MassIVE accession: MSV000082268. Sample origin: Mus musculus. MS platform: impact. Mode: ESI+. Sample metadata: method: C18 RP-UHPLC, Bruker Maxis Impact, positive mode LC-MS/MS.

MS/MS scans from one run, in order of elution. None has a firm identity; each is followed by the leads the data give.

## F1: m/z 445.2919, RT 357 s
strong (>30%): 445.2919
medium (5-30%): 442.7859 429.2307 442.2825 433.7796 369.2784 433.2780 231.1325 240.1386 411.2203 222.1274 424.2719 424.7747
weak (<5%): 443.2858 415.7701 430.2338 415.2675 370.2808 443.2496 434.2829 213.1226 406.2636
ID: The ion is C25H42NaO5+. Another ion of the same compound would help confirm this.

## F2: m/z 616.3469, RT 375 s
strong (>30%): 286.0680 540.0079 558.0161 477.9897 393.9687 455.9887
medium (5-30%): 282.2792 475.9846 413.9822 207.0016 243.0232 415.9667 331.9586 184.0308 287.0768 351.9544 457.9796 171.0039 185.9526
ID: The ion is C27H55NO12P+. A better scan would help confirm this. Some main peaks are unassigned, so the spectrum may be mixed.

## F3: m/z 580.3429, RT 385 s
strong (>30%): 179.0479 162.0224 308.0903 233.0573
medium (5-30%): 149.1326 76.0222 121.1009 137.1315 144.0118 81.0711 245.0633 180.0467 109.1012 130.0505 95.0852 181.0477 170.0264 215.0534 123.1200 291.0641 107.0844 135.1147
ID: [M+H]+ of C30H49N3O6S; a weak lead is CC(C)=CCCC(C)=CCCC(C)=CCCC(C)=CCSCC(NC(=O)CCC(N)C(=O)O)C(=O)NCC(=O)O or something close to it.
Candidates for C30H49N3O6S [M+H]+, with the chance of each: CC(C)=CCCC(C)=CCCC(C)=CCCC(C)=CCSCC(NC(=O)CCC(N)C(=O)O)C(=O)NCC(=O)O: 64% | CC(C)=CCCC(C)=CCCC(C)=CCCC(C)=CCNC(CCC(=O)NC(CS)C(=O)NCC(=O)O)C(=O)O: 9% | not listed: 27%
Peaks: 76.0222 C2H6NS+ | 95.0852 C7H11+ | 107.0844 C8H11+ | 109.1012 C8H13+ | 121.1009 C9H13+ | 130.0505 C5H8NO3+ | 137.1315 C10H17+ | 144.0118 C5H6NO2S+ | 149.1326 C11H17+ | 162.0224 C5H8NO3S+ | 170.0264 C7H8NO2S+ | 180.0467 C9H10NOS+ | 245.0633 C14H13O2S+
